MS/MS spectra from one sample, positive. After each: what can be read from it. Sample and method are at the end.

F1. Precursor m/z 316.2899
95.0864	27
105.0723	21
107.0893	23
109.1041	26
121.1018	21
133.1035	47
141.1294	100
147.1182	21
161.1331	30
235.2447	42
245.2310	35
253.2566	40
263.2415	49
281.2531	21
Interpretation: Neutral losses: H2O + NH3 to 281.2531. By mass alone: 95.0864 C7H11+. Retention 8.1 min.

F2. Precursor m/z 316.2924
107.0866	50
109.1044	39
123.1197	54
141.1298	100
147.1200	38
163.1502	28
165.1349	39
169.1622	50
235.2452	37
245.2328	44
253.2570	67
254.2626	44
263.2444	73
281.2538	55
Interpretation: Neutral losses: H2O + NH3 to 281.2538. Retention 8.3 min.

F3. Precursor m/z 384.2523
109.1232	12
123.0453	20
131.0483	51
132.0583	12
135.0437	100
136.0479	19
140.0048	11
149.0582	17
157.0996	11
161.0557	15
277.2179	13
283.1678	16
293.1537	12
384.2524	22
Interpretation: Likely guineensine, CC(C)CNC(=O)C=CC=CCCCCCCC=Cc1ccc2c(c1)OCO2 or a close isomer (C24H33NO3, [M+H]+). Retention 8.5 min.

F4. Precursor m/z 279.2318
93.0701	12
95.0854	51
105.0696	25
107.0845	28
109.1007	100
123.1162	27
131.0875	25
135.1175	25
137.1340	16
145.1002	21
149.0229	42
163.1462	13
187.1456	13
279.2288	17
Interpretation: A weak lead: FA 18:3, C18H30O2, [M+H]+. Estimated probability 0.52. Retention 8.7 min.
Peaks: 93.0701 C7H9+; 95.0854 C7H11+; 105.0696 C8H9+; 107.0845 C8H11+; 109.1007 C8H13+; 123.1162 C9H15+; 135.1175 C10H15+; 145.1002 C11H13+; 279.2288 C18H31O2+ (precursor)

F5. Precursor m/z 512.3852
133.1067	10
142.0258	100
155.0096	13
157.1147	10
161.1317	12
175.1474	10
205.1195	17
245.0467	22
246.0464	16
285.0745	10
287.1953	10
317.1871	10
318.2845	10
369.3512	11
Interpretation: Ion formula probably C29H55NO4P+. A better scan would help confirm this. Estimated probability 0.89. Retention 8.9 min.
Peaks: 161.1317 C12H17+; 175.1474 C13H19+; 317.1871 C16H30O4P+; 369.3512 C27H45+

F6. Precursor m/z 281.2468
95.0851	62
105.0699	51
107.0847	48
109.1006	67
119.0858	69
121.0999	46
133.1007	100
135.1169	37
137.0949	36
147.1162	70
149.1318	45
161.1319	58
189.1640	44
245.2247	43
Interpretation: Likely formula C18H32O2 ([M+H]+, ion C18H33O2+). Estimated probability 0.81. Retention 9.5 min.
Peaks: 95.0851 C7H11+; 105.0699 C8H9+; 107.0847 C8H11+; 109.1006 C8H13+; 119.0858 C9H11+; 121.0999 C9H13+; 133.1007 C10H13+; 135.1169 C10H15+; 137.0949 C9H13O+; 147.1162 C11H15+; 149.1318 C11H17+; 245.2247 C18H29+ (loss of 2 H2O)

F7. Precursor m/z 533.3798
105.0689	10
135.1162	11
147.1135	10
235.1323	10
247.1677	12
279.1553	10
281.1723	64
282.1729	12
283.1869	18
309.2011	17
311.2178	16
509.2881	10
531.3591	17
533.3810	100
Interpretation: By mass alone: 135.1162 C10H15+. Ranked ion formulas (unconfirmed): C27H53N2O8+ (score 0.09, explains 75%). Retention 9.6 min.

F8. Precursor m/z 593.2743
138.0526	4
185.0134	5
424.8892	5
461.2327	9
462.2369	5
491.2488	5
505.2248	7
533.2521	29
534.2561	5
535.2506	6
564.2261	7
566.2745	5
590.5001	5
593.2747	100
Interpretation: Neutral losses: C2H4O2 to 533.2521, C5H8O4 to 461.2327. Retention 10.1 min.

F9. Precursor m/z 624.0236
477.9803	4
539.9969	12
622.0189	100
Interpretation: Reads as inorganic or metal-containing ion. Estimated probability 0.80. Retention 10.4 min.

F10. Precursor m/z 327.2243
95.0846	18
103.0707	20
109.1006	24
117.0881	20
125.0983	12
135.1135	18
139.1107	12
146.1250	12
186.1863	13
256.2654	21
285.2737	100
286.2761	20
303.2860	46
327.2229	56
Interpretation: By mass alone: 109.1006 C8H13+. Retention 11.6 min.

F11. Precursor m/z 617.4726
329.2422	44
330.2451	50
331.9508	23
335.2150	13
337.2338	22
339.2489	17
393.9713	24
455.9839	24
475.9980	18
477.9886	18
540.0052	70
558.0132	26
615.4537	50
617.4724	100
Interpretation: Ion formula probably C36H66NaO6+. A better scan would help confirm this. Much of the strong signal is not assigned to this ion. Retention 11.7 min.

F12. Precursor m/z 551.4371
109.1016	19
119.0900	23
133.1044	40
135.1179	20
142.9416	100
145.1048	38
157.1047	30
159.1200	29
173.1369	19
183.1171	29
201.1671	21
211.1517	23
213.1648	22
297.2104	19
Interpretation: By mass alone: 109.1016 C8H13+. Retention 12.2 min.

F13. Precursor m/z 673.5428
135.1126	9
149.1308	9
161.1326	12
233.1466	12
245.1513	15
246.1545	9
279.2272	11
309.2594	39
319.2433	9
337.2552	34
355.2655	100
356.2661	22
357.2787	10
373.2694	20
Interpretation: Ion formula probably C42H73O6+. A better scan would help confirm this. Retention 12.7 min.

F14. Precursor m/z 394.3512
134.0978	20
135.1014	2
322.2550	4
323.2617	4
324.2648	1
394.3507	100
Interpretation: Ion formula probably C21H48NO5+. The call may need more than this one scan. Retention 13.1 min.

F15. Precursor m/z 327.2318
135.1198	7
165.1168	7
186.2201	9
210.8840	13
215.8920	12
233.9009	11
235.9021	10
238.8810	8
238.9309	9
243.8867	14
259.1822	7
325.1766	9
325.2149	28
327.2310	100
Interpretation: Ion formula probably C22H31O2+. Retention 13.1 min.

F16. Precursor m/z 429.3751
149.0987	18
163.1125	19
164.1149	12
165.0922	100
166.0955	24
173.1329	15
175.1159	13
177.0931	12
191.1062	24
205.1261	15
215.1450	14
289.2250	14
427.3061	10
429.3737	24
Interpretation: By mass alone: 173.1329 C13H17+, 163.1125 C11H15O+. Retention 13.2 min.

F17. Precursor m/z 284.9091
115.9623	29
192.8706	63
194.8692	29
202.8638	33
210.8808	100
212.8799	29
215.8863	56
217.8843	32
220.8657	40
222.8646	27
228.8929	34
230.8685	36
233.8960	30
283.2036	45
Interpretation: Reads as inorganic or metal-containing ion. Estimated probability 0.80. Retention 15.4 min.

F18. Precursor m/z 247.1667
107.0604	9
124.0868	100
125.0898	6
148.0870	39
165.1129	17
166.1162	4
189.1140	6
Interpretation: Ion formula probably C12H19N6+. Estimated probability 0.74. Retention 16.2 min.
Peaks: 107.0604 C6H7N2+; 124.0868 C6H10N3+; 148.0870 C8H10N3+ (loss of C4H9N3); 165.1129 C8H13N4+ (loss of C4H6N2); 189.1140 C10H13N4+ (loss of C2H6N2)

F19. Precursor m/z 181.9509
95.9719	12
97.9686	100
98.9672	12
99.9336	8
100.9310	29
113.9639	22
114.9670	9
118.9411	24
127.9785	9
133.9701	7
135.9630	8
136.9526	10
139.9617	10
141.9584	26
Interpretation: Reads as inorganic or metal-containing ion. Estimated probability 0.80. Retention 16.9 min.

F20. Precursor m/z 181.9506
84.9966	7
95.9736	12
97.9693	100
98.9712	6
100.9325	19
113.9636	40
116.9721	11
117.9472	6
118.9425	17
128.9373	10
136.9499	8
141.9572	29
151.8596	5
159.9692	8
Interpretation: Reads as inorganic or metal-containing ion. Estimated probability 0.80. Retention 16.9 min.

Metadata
Organism or sample type: Homo sapiens
Instrument: maXis
Preparation in this study: C18 reversed-phase LC-MS/MS, positive polarity, maXis instrument.
Method: C18 LC-MS/MS, positive mode, maXis
Material: stool
Clinical group: inflammatory bowel disease
Study: IBD Biobank Stool Samples - C18-LC-MS/MS Positive Polarity
